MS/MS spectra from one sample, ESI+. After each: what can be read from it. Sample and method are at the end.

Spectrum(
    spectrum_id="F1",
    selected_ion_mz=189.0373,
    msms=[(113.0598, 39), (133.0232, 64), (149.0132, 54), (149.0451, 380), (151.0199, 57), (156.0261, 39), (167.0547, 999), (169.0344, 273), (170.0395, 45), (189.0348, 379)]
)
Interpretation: Likely siloxane background ion. Eluted at 144 s.

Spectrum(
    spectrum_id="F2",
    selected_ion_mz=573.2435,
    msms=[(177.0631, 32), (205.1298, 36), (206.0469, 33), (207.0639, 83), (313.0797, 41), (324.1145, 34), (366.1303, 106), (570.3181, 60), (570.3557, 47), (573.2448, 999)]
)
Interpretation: Best ion formula, uncertain: C29H37N2O10+. A better scan would help confirm this. Eluted at 144 s.
Peaks:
207.0639 C11H11O4+
313.0797 C16H13N2O5+
366.1303 C21H20NO5+
573.2448 C29H37N2O10+ precursor

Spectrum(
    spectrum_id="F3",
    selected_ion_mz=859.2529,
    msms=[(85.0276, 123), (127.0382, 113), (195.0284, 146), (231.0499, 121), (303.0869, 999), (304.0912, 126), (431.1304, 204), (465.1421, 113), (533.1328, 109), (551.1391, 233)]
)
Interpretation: Likely formula C37H46O23 ([M+H]+, ion C37H47O23+). Likely class: Flavonoids. Eluted at 145 s.
Peaks:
85.0276 C4H5O2+
127.0382 C6H7O3+
195.0284 C9H7O5+
231.0499 C9H11O7+
303.0869 C16H15O6+
431.1304 C22H23O9+
465.1421 C15H29O16+
533.1328 C18H29O18+

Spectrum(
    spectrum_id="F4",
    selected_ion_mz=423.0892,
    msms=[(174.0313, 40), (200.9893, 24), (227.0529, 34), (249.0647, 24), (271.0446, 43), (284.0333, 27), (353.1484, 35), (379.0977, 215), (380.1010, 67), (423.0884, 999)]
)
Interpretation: Likely formula C17H20O11 ([M+Na]+, ion C17H20NaO11+). Eluted at 148 s.
Peaks:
271.0446 C11H11O8+
379.0977 C16H20NaO9+ loss of CO2
423.0884 C17H20NaO11+ precursor

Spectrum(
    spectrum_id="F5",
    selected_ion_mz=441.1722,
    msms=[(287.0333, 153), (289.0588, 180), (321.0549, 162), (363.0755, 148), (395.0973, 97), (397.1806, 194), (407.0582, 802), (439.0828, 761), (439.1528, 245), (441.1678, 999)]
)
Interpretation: Best ion formula, uncertain: C19H30NaO10+. A better scan would help confirm this. Some main peaks are unassigned, so the spectrum may be mixed. Eluted at 150 s.

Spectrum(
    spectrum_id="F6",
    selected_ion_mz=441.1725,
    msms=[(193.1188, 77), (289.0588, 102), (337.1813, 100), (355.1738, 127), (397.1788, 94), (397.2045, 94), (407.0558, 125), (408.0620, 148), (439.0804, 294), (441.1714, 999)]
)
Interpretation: Best ion formula, uncertain: C19H30NaO10+. A better scan would help confirm this. Eluted at 151 s.

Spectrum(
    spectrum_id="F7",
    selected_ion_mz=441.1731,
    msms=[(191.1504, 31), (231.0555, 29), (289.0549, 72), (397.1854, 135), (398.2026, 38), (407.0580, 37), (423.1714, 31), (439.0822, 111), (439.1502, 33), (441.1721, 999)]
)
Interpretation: Best ion formula, uncertain: C19H30NaO10+. A better scan would help confirm this. Eluted at 152 s.

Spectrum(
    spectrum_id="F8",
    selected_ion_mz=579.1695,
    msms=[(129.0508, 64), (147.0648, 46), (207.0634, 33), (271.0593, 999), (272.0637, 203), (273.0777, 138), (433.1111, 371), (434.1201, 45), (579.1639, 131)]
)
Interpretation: Tentatively Isorhoifolin, CC1OC(OCC2OC(Oc3cc(O)c4c(=O)cc(-c5ccc(O)cc5)oc4c3)C(O)C(O)C2O)C(O)C(O)C1O or a related isomer (C27H30O14, [M+H]+). Eluted at 153 s.
Possible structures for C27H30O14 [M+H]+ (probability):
Isorhoifolin, CC1OC(OCC2OC(Oc3cc(O)c4c(=O)cc(-c5ccc(O)cc5)oc4c3)C(O)C(O)C2O)C(O)C(O)C1O (65%)
something else (35%)
Peaks:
147.0648 C6H11O4+
271.0593 C15H11O5+
433.1111 C21H21O10+
579.1639 C27H31O14+ precursor

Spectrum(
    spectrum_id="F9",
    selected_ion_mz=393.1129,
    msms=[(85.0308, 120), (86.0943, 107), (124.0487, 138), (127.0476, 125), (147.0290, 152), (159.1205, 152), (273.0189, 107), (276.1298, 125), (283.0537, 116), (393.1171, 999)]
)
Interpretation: Best ion formula, uncertain: C17H22NaO9+. This ion alone may not settle the call. Eluted at 153 s.

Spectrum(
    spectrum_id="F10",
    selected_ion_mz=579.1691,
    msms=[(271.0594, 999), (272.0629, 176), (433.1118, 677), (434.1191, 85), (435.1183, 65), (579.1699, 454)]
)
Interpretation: Tentatively Isorhoifolin, CC1OC(OCC2OC(Oc3cc(O)c4c(=O)cc(-c5ccc(O)cc5)oc4c3)C(O)C(O)C2O)C(O)C(O)C1O or a related isomer (C27H30O14, [M+H]+). Eluted at 154 s.
Possible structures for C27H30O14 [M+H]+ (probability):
Isorhoifolin, CC1OC(OCC2OC(Oc3cc(O)c4c(=O)cc(-c5ccc(O)cc5)oc4c3)C(O)C(O)C2O)C(O)C(O)C1O (68%)
something else (32%)
Peaks:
271.0594 C15H11O5+
433.1118 C21H21O10+
579.1699 C27H31O14+ precursor

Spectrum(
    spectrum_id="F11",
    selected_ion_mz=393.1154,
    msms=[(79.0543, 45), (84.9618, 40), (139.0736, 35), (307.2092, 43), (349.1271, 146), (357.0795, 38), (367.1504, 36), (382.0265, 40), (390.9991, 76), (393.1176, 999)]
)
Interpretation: Best ion formula, uncertain: C17H22NaO9+. This ion alone may not settle the call. Eluted at 155 s.

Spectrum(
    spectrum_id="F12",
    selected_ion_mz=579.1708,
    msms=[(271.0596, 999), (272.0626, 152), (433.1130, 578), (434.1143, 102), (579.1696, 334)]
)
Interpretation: Tentatively Isorhoifolin, CC1OC(OCC2OC(Oc3cc(O)c4c(=O)cc(-c5ccc(O)cc5)oc4c3)C(O)C(O)C2O)C(O)C(O)C1O or a related isomer (C27H30O14, [M+H]+). Eluted at 155 s.
Possible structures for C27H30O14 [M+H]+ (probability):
Isorhoifolin, CC1OC(OCC2OC(Oc3cc(O)c4c(=O)cc(-c5ccc(O)cc5)oc4c3)C(O)C(O)C2O)C(O)C(O)C1O (68%)
something else (32%)
Peaks:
271.0596 C15H11O5+
433.1130 C21H21O10+
579.1696 C27H31O14+ precursor

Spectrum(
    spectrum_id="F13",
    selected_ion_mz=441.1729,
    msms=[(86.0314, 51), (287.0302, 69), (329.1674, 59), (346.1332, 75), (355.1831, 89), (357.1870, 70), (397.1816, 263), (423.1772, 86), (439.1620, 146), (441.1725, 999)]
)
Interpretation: Best ion formula, uncertain: C19H30NaO10+. A better scan would help confirm this. Eluted at 155 s.

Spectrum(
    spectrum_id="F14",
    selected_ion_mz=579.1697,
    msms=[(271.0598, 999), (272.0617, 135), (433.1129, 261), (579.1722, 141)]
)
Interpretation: Tentatively Isorhoifolin, CC1OC(OCC2OC(Oc3cc(O)c4c(=O)cc(-c5ccc(O)cc5)oc4c3)C(O)C(O)C2O)C(O)C(O)C1O or a related isomer (C27H30O14, [M+H]+). Eluted at 157 s.
Possible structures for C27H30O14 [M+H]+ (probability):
Isorhoifolin, CC1OC(OCC2OC(Oc3cc(O)c4c(=O)cc(-c5ccc(O)cc5)oc4c3)C(O)C(O)C2O)C(O)C(O)C1O (68%)
something else (32%)
Peaks:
271.0598 C15H11O5+
433.1129 C21H21O10+
579.1722 C27H31O14+ precursor

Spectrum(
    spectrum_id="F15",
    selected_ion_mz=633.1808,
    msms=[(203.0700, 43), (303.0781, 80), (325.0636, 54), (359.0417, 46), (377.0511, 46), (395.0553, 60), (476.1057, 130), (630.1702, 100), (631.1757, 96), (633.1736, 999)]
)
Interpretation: Likely COc1cc(C2CC(=O)c3c(O)cc(OC4OC(CO)C(O)C(O)C4OC4OC(C)C(O)C(O)C4O)cc3O2)ccc1O or a close isomer (C28H34O15, [M+Na]+). A better scan would help confirm this. Eluted at 157 s.
Possible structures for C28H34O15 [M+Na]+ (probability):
Hesperidin, COc1ccc(C2CC(=O)c3c(O)cc(OC4OC(COC5OC(C)C(O)C(O)C5O)C(O)C(O)C4O)cc3O2)cc1O (30%)
Neohesperidin, COc1ccc(C2CC(=O)c3c(O)cc(OC4OC(CO)C(O)C(O)C4OC4OC(C)C(O)C(O)C4O)cc3O2)cc1O (8%)
Clematin, COc1cc(C2CC(=O)c3c(O)cc(OC4OC(COC5OC(C)C(O)C(O)C5O)C(O)C(O)C4O)cc3O2)ccc1O (6%)
COc1cc(C2CC(=O)c3c(O)cc(OC4OC(CO)C(O)C(O)C4OC4OC(C)C(O)C(O)C4O)cc3O2)ccc1O (5%)
COc1ccc(C=CC(=O)c2c(O)cc(OC3OC(CO)C(O)C(O)C3OC3OC(C)C(O)C(O)C3O)cc2O)cc1O (4%)
something else (47%)
Peaks:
203.0700 C12H11O3+
395.0553 C15H16NaO11+
633.1736 C28H34NaO15+ precursor

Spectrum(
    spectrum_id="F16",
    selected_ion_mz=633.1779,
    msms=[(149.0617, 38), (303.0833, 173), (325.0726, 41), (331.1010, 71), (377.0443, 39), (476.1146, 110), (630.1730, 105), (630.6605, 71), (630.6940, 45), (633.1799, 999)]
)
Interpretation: Best ion formula, uncertain: C28H34NaO15+. Eluted at 158 s.
Possible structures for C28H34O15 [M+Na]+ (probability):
Hesperidin, COc1ccc(C2CC(=O)c3c(O)cc(OC4OC(COC5OC(C)C(O)C(O)C5O)C(O)C(O)C4O)cc3O2)cc1O (7%)
COc1ccc(C=CC(=O)c2c(O)cc(OC3OC(CO)C(O)C(O)C3OC3OC(C)C(O)C(O)C3O)cc2O)cc1O (4%)
COc1ccc(C2CC(=O)c3c(O)cc(OC4OC(CO)C(OC5OC(C)C(O)C(O)C5O)C(O)C4O)cc3O2)cc1O (4%)
something else (85%)
Peaks:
377.0443 C15H14NaO10+
633.1799 C28H34NaO15+ precursor

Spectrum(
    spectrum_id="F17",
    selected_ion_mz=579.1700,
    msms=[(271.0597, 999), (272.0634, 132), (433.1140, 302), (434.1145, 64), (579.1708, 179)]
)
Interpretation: Tentatively Isorhoifolin, CC1OC(OCC2OC(Oc3cc(O)c4c(=O)cc(-c5ccc(O)cc5)oc4c3)C(O)C(O)C2O)C(O)C(O)C1O or a related isomer (C27H30O14, [M+H]+). Eluted at 159 s.
Possible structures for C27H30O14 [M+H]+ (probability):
Isorhoifolin, CC1OC(OCC2OC(Oc3cc(O)c4c(=O)cc(-c5ccc(O)cc5)oc4c3)C(O)C(O)C2O)C(O)C(O)C1O (68%)
something else (32%)
Peaks:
271.0597 C15H11O5+
433.1140 C21H21O10+
579.1708 C27H31O14+ precursor

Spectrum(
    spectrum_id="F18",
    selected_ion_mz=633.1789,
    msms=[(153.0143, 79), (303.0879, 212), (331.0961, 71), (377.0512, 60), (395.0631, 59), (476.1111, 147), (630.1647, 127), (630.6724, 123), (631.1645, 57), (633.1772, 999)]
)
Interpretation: Likely COc1cc(C2CC(=O)c3c(O)cc(OC4OC(CO)C(O)C(O)C4OC4OC(C)C(O)C(O)C4O)cc3O2)ccc1O or a close isomer (C28H34O15, [M+Na]+). Eluted at 159 s.
Possible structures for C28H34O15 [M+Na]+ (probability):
Hesperidin, COc1ccc(C2CC(=O)c3c(O)cc(OC4OC(COC5OC(C)C(O)C(O)C5O)C(O)C(O)C4O)cc3O2)cc1O (30%)
Neohesperidin, COc1ccc(C2CC(=O)c3c(O)cc(OC4OC(CO)C(O)C(O)C4OC4OC(C)C(O)C(O)C4O)cc3O2)cc1O (9%)
Clematin, COc1cc(C2CC(=O)c3c(O)cc(OC4OC(COC5OC(C)C(O)C(O)C5O)C(O)C(O)C4O)cc3O2)ccc1O (7%)
COc1cc(C2CC(=O)c3c(O)cc(OC4OC(CO)C(O)C(O)C4OC4OC(C)C(O)C(O)C4O)cc3O2)ccc1O (5%)
COc1ccc(C=CC(=O)c2c(O)cc(OC3OC(CO)C(O)C(O)C3OC3OC(C)C(O)C(O)C3O)cc2O)cc1O (4%)
something else (45%)
Peaks:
153.0143 C5H6NaO4+
303.0879 C16H15O6+
395.0631 C17H15O11+
633.1772 C28H34NaO15+ precursor

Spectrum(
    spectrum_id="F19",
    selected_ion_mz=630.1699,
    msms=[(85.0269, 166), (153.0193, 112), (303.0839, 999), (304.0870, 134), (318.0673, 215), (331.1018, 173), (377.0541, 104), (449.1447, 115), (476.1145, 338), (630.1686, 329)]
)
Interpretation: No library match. Formula candidates: C26H32NO17+ (96% of fragment height). Eluted at 159 s.

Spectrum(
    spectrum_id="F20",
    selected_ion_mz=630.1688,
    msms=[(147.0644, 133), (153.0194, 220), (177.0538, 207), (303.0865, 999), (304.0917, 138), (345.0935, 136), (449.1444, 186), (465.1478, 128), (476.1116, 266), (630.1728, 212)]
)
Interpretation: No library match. Formula candidates: C26H32NO17+ (88% of fragment height). Eluted at 161 s.

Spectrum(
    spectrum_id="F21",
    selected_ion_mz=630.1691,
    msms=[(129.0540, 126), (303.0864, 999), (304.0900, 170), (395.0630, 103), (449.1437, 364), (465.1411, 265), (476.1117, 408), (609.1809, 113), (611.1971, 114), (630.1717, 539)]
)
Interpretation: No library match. Formula candidates: C26H32NO17+ (91% of fragment height). Eluted at 164 s.

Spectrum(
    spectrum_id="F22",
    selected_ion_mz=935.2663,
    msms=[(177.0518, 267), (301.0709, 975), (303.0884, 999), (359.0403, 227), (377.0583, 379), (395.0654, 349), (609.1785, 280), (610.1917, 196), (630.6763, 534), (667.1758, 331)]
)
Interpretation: Best ion formula, uncertain: C39H51O26+. Eluted at 164 s.
Peaks:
301.0709 C16H13O6+
303.0884 C9H19O11+
359.0403 C17H11O9+
609.1785 C28H33O15+
667.1758 C19H39O25+

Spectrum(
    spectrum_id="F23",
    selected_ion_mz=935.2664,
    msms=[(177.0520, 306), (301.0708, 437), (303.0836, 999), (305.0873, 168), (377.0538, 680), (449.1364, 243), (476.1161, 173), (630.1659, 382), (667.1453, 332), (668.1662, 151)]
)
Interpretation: Best ion formula, uncertain: C39H51O26+. Eluted at 166 s.
Peaks:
301.0708 C16H13O6+
303.0836 C16H15O6+
377.0538 C10H17O15+
449.1364 C29H21O5+
667.1453 C29H31O18+

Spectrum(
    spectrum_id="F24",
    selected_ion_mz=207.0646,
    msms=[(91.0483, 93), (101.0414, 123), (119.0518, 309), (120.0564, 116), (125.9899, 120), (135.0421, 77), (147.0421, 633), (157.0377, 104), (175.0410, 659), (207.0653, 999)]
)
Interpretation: Ion formula C11H11O4+; adduct and structure open. A better scan would help confirm this. Eluted at 167 s.

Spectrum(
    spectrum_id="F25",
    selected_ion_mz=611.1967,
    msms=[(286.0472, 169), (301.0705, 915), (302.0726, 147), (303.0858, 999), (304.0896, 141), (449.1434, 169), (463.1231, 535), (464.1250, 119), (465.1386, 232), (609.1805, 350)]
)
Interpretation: Likely Hesperidin, COc1ccc(C2CC(=O)c3c(O)cc(OC4OC(COC5OC(C)C(O)C(O)C5O)C(O)C(O)C4O)cc3O2)cc1O or a close isomer (C28H34O15, [M+H]+). Likely class: Flavonoids. Eluted at 167 s.
Possible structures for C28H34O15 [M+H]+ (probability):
Hesperidin, COc1ccc(C2CC(=O)c3c(O)cc(OC4OC(COC5OC(C)C(O)C(O)C5O)C(O)C(O)C4O)cc3O2)cc1O (35%)
Neohesperidin, COc1ccc(C2CC(=O)c3c(O)cc(OC4OC(CO)C(O)C(O)C4OC4OC(C)C(O)C(O)C4O)cc3O2)cc1O (4%)
Clematin, COc1cc(C2CC(=O)c3c(O)cc(OC4OC(COC5OC(C)C(O)C(O)C5O)C(O)C(O)C4O)cc3O2)ccc1O (4%)
COc1ccc(C=CC(=O)c2c(O)cc(OC3OC(CO)C(O)C(O)C3OC3OC(C)C(O)C(O)C3O)cc2O)cc1O (4%)
something else (53%)
Peaks:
301.0705 C16H13O6+
303.0858 C16H15O6+
449.1434 C22H25O10+
463.1231 C22H23O11+
465.1386 C22H25O11+

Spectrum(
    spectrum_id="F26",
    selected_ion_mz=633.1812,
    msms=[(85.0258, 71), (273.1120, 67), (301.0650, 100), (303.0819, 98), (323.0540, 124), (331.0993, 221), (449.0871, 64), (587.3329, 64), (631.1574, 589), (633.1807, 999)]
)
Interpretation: Ion formula C28H34NaO15+; adduct and structure open. A better scan would help confirm this. Eluted at 169 s.
Peaks:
85.0258 C2H6NaO2+
273.1120 C16H17O4+
633.1807 C28H34NaO15+ precursor

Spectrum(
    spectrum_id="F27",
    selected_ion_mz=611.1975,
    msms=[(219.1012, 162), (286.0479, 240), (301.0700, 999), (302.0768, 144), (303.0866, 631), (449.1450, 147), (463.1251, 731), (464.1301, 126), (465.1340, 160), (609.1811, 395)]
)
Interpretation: Likely Hesperidin, COc1ccc(C2CC(=O)c3c(O)cc(OC4OC(COC5OC(C)C(O)C(O)C5O)C(O)C(O)C4O)cc3O2)cc1O or a close isomer (C28H34O15, [M+H]+). Likely class: Flavonoids. Eluted at 172 s.
Possible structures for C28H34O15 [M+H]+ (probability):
Hesperidin, COc1ccc(C2CC(=O)c3c(O)cc(OC4OC(COC5OC(C)C(O)C(O)C5O)C(O)C(O)C4O)cc3O2)cc1O (35%)
Neohesperidin, COc1ccc(C2CC(=O)c3c(O)cc(OC4OC(CO)C(O)C(O)C4OC4OC(C)C(O)C(O)C4O)cc3O2)cc1O (4%)
Clematin, COc1cc(C2CC(=O)c3c(O)cc(OC4OC(COC5OC(C)C(O)C(O)C5O)C(O)C(O)C4O)cc3O2)ccc1O (4%)
COc1ccc(C=CC(=O)c2c(O)cc(OC3OC(CO)C(O)C(O)C3OC3OC(C)C(O)C(O)C3O)cc2O)cc1O (4%)
something else (53%)
Peaks:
219.1012 C13H15O3+
301.0700 C16H13O6+
303.0866 C16H15O6+
449.1450 C22H25O10+
463.1251 C22H23O11+
465.1340 C22H25O11+

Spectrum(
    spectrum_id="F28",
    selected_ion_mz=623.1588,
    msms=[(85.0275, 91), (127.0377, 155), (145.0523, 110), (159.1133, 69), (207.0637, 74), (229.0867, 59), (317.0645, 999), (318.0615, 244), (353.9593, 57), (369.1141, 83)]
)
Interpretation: Likely formula C28H30O16 ([M+H]+, ion C28H31O16+). Likely class: Flavonoids. Eluted at 177 s.
Peaks:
85.0275 C4H5O2+
127.0377 C6H7O3+
207.0637 C11H11O4+
229.0867 C14H13O3+
317.0645 C16H13O7+
369.1141 C17H21O9+

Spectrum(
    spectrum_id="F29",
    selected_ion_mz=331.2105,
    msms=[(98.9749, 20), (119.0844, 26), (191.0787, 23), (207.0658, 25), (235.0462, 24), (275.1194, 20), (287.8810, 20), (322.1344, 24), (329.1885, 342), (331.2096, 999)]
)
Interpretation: Best ion formula, uncertain: C15H32NaO6+. This ion alone may not settle the call. Eluted at 178 s.

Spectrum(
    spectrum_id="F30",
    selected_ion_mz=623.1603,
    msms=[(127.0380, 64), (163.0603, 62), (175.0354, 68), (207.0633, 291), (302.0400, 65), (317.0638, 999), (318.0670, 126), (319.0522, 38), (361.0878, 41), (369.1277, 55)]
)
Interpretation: Tentatively COc1cc(-c2oc3cc(O)cc(O)c3c(=O)c2OC2OC(COC(=O)CC(C)(O)CC(=O)O)C(O)C(O)C2O)ccc1O or a related isomer (C28H30O16, [M+H]+). Eluted at 178 s.
Possible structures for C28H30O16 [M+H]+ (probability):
COc1cc(-c2oc3cc(O)cc(O)c3c(=O)c2OC2OC(COC(=O)CC(C)(O)CC(=O)O)C(O)C(O)C2O)ccc1O (23%)
something else (77%)
Peaks:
127.0380 C6H7O3+
163.0603 C6H11O5+
207.0633 C11H11O4+
317.0638 C16H13O7+
361.0878 C18H17O8+

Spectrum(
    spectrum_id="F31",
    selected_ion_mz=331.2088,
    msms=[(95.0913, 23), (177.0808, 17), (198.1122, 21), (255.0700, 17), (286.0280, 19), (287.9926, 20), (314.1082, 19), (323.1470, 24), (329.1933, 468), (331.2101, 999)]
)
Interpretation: Best ion formula, uncertain: C15H32NaO6+. This ion alone may not settle the call. Eluted at 179 s.

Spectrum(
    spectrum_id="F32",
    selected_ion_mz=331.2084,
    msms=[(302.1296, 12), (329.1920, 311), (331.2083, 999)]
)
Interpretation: Best ion formula, uncertain: C15H32NaO6+. This ion alone may not settle the call. Eluted at 179 s.

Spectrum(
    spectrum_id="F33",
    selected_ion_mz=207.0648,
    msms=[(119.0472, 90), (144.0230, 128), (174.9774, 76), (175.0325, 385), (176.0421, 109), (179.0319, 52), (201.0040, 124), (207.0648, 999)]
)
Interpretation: Ion formula C11H11O4+; adduct and structure open. A better scan would help confirm this. Eluted at 180 s.

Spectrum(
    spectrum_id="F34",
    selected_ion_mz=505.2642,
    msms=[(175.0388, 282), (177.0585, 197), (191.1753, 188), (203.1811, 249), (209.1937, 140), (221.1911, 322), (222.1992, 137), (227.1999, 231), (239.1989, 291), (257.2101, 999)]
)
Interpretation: Best ion formula, uncertain: C24H41O11+. Eluted at 181 s.
Peaks:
175.0388 C10H7O3+
221.1911 C15H25O+
227.1999 C14H27O2+
239.1989 C15H27O2+
257.2101 C15H29O3+

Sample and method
Sample origin: Citrus sinensis
Acquired on: maXis 4G
Sample: extract: ethanol (100%); material: leaf
Dataset: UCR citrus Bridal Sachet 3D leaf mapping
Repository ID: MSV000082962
